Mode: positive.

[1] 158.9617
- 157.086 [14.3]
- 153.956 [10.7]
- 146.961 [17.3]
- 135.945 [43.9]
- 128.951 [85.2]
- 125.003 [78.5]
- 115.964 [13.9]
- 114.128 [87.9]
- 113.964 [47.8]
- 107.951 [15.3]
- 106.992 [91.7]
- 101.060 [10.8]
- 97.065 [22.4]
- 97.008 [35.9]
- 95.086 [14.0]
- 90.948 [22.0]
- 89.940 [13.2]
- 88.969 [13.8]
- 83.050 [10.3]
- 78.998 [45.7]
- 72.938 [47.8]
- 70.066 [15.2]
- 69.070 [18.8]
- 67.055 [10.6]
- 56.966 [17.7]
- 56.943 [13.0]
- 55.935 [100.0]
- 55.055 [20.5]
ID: Likely inorganic or metal-containing ion. Confidence 0.80. Retention 2.1 min.

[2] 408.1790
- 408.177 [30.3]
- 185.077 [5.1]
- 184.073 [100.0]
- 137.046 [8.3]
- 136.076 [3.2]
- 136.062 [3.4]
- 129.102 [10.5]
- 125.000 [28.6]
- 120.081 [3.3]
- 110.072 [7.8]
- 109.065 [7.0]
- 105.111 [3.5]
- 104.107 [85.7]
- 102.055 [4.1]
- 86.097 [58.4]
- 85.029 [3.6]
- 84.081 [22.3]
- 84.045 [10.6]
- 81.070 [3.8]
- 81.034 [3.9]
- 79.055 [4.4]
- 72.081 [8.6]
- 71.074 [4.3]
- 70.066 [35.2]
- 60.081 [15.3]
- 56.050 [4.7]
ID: Fragments with one fitting formula: 109.065 C7H9O+, 104.107 C5H14NO+, 86.097 C5H12N+, 84.081 C5H10N+, 84.045 C4H6NO+, 72.081 C4H10N+, 70.066 C4H8N+, 60.081 C3H10N+. Retention 2.1 min.

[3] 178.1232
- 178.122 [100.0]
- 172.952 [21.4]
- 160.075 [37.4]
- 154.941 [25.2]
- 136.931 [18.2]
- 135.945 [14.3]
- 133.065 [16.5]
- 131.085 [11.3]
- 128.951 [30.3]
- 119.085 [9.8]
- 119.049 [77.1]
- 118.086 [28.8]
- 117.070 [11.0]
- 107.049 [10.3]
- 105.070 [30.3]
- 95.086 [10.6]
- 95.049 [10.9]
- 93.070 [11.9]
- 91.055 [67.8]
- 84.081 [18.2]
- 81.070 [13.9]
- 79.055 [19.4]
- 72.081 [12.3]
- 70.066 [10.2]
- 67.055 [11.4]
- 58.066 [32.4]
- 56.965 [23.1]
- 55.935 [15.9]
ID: Best ion formula, uncertain: C11H16NO+. This scan alone may not settle the call. Confidence 0.82. Retention 2.1 min.
Peak formulas, by exact mass: 58.066: C3H8N+; 67.055: C5H7+; 70.066: C4H8N+; 72.081: C4H10N+; 79.055: C6H7+ (C5H9NO lost); 81.070: C6H9+ (C5H7NO lost); 84.081: C5H10N+ (C6H6O lost); 91.055: C7H7+ (C4H9NO lost); 93.070: C7H9+ (C4H7NO lost); 95.049: C6H7O+ (C5H9N lost); 95.086: C7H11+ (C4H5NO lost); 105.070: C8H9+ (C3H7NO lost); 107.049: C7H7O+ (C4H9N lost); 117.070: C9H9+ (C2H7NO lost); 119.049: C8H7O+ (C3H9N lost); 119.085: C9H11+ (C2H5NO lost); 131.085: C10H11+ (CH5NO lost); 133.065: C9H9O+ (C2H7N lost); 178.122: C11H16NO+ (precursor)

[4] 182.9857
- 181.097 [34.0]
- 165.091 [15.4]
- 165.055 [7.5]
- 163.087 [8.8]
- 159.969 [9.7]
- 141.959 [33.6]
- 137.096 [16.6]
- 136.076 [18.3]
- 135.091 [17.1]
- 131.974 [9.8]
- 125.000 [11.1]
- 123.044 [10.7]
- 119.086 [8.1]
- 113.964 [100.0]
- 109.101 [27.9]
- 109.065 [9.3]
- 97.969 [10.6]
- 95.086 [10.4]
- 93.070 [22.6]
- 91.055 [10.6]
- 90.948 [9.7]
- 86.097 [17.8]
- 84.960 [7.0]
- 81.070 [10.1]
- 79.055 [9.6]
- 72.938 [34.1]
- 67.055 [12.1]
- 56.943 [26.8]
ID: Reads as iron adduct ion (FeC5H7N2O2+). This scan alone may not settle the call. Confidence 0.90. Retention 2.1 min.

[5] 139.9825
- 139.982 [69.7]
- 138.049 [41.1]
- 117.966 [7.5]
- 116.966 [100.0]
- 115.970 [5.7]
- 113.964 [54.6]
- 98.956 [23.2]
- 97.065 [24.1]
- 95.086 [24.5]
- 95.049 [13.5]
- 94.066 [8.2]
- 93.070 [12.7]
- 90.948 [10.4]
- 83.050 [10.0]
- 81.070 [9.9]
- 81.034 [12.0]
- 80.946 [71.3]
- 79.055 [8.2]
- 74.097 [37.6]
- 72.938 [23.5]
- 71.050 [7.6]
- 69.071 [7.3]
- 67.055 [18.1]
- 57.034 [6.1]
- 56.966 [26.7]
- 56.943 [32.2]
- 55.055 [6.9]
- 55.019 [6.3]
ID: Likely inorganic or metal-containing ion. Confidence 0.80. Retention 2.1 min.

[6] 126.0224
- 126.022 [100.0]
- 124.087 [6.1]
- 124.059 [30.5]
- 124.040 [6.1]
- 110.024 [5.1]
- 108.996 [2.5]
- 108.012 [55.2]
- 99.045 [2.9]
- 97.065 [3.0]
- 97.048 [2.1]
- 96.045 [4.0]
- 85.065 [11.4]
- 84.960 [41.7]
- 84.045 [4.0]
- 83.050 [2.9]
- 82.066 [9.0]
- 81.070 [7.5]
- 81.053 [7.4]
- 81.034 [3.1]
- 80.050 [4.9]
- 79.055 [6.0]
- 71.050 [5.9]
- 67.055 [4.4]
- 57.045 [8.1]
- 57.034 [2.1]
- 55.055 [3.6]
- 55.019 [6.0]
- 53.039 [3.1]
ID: Best structure, with high confidence: Taurine, NCCS(=O)(=O)O (C2H7NO3S, [M+H]+). Retention 2.1 min.

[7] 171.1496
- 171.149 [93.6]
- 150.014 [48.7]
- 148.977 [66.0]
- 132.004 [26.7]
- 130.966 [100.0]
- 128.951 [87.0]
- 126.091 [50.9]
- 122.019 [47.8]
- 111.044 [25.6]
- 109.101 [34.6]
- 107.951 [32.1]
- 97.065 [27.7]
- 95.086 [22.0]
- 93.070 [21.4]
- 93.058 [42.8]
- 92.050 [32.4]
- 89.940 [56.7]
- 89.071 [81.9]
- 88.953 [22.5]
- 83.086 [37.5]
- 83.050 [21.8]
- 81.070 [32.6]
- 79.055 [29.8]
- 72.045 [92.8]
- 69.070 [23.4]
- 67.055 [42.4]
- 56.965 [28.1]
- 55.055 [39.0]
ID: Best ion formula, uncertain: C9H19N2O+. The call may need more than this one scan. Confidence 0.50. Retention 2.1 min.
Peak formulas, by exact mass: 55.055: C4H7+; 67.055: C5H7+; 69.070: C5H9+; 72.045: C3H6NO+ (C6H13N lost); 79.055: C6H7+ (C3H12N2O lost); 81.070: C6H9+ (C3H10N2O lost); 83.050: C5H7O+ (C4H12N2 lost); 83.086: C6H11+ (C3H8N2O lost); 89.071: C3H9N2O+ (C6H10 lost); 92.050: C6H6N+ (C3H13NO lost); 93.058: C6H7N+•; 93.070: C7H9+ (C2H10N2O lost); 95.086: C7H11+ (C2H8N2O lost); 97.065: C6H9O+ (C3H10N2 lost); 109.101: C8H13+ (CH6N2O lost); 126.091: C7H12NO+ (C2H7N lost); 171.149: C9H19N2O+ (precursor)

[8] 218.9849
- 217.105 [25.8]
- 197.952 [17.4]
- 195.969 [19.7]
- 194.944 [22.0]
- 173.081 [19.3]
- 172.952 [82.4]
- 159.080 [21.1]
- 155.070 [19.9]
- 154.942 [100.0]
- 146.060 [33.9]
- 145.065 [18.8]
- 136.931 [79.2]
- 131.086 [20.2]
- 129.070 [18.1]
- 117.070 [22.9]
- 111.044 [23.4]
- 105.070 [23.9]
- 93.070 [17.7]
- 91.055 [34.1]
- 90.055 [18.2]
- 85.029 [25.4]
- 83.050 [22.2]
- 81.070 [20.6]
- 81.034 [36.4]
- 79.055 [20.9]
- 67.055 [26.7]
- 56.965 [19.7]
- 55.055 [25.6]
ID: Likely inorganic or metal-containing ion. Confidence 0.80. Retention 2.1 min.

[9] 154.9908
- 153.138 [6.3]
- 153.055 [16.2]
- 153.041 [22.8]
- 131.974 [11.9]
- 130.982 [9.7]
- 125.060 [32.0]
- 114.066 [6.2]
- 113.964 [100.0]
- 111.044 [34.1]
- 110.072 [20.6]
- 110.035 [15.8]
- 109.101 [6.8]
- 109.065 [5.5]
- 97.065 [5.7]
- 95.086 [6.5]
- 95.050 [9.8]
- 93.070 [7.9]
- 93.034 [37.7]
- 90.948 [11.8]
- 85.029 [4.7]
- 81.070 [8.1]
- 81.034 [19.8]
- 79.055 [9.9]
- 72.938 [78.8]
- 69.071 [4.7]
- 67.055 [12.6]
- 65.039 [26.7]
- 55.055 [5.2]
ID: Reads as iron adduct ion (FeC4H7N2O+). This scan alone may not settle the call. Confidence 0.92. Retention 2.2 min.

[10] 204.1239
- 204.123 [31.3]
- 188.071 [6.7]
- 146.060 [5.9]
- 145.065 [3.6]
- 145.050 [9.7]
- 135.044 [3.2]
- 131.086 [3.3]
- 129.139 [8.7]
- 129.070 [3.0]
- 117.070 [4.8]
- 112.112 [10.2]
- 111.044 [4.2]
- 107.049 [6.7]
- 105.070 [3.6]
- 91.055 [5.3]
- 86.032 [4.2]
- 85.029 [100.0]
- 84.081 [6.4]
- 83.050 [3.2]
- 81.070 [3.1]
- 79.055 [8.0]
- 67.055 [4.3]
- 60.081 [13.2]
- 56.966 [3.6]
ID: Best ion formula, uncertain: C9H18NO4+. Confidence 0.87. Retention 2.2 min.
Peak formulas, by exact mass: 60.081: C3H10N+; 67.055: C5H7+; 79.055: C6H7+; 84.081: C5H10N+; 85.029: C4H5O2+; 91.055: C7H7+; 107.049: C7H7O+ (C2H11NO3 lost); 111.044: C6H7O2+ (C3H11NO2 lost); 112.112: C7H14N+ (C2H4O4 lost); 145.050: C6H9O4+ (C3H9N lost); 204.123: C9H18NO4+ (precursor)

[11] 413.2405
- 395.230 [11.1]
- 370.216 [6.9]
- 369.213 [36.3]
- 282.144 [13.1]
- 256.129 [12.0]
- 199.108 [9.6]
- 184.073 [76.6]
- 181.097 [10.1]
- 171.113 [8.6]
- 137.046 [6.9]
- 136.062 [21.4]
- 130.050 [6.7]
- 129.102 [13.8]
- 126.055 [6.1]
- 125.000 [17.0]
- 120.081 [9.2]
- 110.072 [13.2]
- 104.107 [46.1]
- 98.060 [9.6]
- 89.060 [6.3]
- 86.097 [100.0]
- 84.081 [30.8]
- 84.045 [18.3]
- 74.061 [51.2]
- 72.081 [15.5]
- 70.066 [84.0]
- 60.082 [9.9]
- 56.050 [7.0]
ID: Fragments with one fitting formula: 130.050 C5H8NO3+, 120.081 C8H10N+, 110.072 C5H8N3+, 104.107 C5H14NO+, 98.060 C5H8NO+, 89.060 C4H9O2+, 86.097 C5H12N+, 84.081 C5H10N+, 84.045 C4H6NO+, 74.061 C3H8NO+, 72.081 C4H10N+, 70.066 C4H8N+, 60.082 C3H10N+, 56.050 C3H6N+. Retention 2.2 min.

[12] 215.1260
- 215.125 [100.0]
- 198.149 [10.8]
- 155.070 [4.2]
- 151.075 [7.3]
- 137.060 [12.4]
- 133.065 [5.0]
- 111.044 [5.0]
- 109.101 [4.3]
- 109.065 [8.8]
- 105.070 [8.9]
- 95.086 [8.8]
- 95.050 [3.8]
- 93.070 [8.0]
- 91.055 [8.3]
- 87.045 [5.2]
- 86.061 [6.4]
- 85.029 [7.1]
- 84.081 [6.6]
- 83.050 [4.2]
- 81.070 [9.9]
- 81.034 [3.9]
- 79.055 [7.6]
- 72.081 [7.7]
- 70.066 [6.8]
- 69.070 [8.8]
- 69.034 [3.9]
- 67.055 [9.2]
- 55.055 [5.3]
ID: Fragments with one fitting formula: 84.081 C5H10N+, 72.081 C4H10N+, 70.066 C4H8N+. Retention 2.2 min.

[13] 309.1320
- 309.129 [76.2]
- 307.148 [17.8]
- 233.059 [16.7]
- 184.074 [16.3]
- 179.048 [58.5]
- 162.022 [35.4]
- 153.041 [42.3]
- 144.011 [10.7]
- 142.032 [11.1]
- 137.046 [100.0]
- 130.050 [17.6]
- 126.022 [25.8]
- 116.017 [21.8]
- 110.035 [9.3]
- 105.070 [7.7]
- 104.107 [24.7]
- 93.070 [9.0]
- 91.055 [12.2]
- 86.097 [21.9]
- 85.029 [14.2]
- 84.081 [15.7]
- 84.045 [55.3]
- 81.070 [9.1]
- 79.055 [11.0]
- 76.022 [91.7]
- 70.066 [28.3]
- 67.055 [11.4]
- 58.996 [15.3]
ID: Fragments with one fitting formula: 130.050 C5H8NO3+, 110.035 C4H4N3O+, 105.070 C8H9+, 104.107 C5H14NO+, 93.070 C7H9+, 91.055 C7H7+, 86.097 C5H12N+, 85.029 C4H5O2+, 84.081 C5H10N+, 84.045 C4H6NO+, 81.070 C6H9+, 79.055 C6H7+, 70.066 C4H8N+, 67.055 C5H7+. Retention 2.2 min.

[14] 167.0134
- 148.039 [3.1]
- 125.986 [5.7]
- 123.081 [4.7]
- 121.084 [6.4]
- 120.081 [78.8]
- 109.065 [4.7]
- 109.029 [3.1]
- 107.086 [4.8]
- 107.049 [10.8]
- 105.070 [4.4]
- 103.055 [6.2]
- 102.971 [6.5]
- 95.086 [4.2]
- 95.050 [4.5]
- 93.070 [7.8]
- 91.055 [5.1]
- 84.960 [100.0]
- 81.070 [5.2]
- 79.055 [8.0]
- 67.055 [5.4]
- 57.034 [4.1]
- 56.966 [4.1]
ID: Not annotated. Retention 2.2 min.

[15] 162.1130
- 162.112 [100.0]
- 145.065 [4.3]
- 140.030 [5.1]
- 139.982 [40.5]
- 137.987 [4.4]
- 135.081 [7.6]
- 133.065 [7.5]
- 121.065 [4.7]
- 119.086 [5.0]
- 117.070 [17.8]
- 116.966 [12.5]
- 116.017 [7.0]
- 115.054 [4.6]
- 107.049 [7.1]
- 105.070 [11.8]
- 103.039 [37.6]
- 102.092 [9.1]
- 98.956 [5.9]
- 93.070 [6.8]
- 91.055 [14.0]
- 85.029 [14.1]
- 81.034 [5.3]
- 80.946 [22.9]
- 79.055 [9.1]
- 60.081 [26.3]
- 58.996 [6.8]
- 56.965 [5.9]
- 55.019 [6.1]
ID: Ion formula C7H16NO3+; adduct and structure open. Retention 2.2 min.

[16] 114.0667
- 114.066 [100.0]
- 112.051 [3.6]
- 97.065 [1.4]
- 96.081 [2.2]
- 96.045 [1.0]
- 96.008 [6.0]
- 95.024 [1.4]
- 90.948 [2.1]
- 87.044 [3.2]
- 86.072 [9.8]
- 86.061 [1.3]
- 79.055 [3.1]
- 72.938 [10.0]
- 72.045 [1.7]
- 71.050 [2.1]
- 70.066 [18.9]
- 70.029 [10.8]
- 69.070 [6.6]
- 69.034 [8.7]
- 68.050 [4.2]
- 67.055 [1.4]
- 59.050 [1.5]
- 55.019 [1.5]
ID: Precursor loses CO to 86.072. Fragments with one fitting formula: 112.051 C4H6N3O+, 97.065 C6H9O+, 87.044 C4H7O2+, 86.061 C4H8NO+, 72.045 C3H6NO+, 71.050 C4H7O+, 70.066 C4H8N+, 70.029 C3H4NO+, 69.070 C5H9+, 69.034 C4H5O+, 68.050 C4H6N+, 67.055 C5H7+, 59.050 C3H7O+, 55.019 C3H3O+. Retention 2.2 min.

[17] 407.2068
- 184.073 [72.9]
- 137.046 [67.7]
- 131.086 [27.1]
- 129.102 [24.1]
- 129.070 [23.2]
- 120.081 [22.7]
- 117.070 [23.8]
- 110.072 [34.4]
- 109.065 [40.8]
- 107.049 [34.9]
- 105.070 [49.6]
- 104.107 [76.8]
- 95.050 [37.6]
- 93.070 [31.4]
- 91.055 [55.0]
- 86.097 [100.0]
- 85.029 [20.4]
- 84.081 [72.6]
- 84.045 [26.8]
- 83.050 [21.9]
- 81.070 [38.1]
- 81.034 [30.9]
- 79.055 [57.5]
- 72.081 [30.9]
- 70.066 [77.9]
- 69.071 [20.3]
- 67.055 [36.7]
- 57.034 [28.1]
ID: Ranked ion formulas (unconfirmed): C23H27N4O3+ (94% of fragment height). Fragments with one fitting formula: 131.086 C10H11+, 129.070 C10H9+, 120.081 C8H10N+, 117.070 C9H9+, 109.065 C7H9O+, 107.049 C7H7O+, 105.070 C8H9+, 104.107 C5H14NO+, 95.050 C6H7O+, 93.070 C7H9+, 91.055 C7H7+, 86.097 C5H12N+, 85.029 C4H5O2+, 84.081 C5H10N+, 84.045 C4H6NO+, 83.050 C5H7O+, 81.070 C6H9+, 81.034 C5H5O+, 79.055 C6H7+, 72.081 C4H10N+, 70.066 C4H8N+, 69.071 C5H9+, 67.055 C5H7+, 57.034 C3H5O+. Retention 2.3 min.

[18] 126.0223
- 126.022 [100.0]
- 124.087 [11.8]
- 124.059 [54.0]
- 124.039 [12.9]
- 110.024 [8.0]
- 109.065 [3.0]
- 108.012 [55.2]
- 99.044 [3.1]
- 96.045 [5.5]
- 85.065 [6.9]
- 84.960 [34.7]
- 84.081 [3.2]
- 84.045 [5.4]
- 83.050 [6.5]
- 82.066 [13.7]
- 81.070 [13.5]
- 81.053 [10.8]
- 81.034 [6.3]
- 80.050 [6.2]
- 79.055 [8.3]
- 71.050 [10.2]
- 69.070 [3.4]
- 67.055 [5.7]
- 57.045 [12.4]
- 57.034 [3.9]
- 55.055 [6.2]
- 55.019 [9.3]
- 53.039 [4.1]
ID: [M+H]+ of C2H7NO3S, probably Taurine, NCCS(=O)(=O)O. Much of the strong signal is not assigned to this ion. Retention 2.3 min.

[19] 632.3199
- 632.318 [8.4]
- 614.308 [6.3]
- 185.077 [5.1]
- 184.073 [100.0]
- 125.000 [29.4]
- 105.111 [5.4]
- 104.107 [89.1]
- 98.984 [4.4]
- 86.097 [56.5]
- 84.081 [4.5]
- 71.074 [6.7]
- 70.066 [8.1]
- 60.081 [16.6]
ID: Fragments with one fitting formula: 104.107 C5H14NO+, 86.097 C5H12N+, 70.066 C4H8N+, 60.081 C3H10N+. Retention 2.3 min.

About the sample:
Source: Mus musculus
Mass spectrometer: Q Exactive
Sample metadata: extract: methanol-water (1:1); latitude and longitude as deposited: 35.19 N, 97.44 W; method: C8 column, positive mode, Q Exactive; material: heart slices; treatment: carnitine
Dataset: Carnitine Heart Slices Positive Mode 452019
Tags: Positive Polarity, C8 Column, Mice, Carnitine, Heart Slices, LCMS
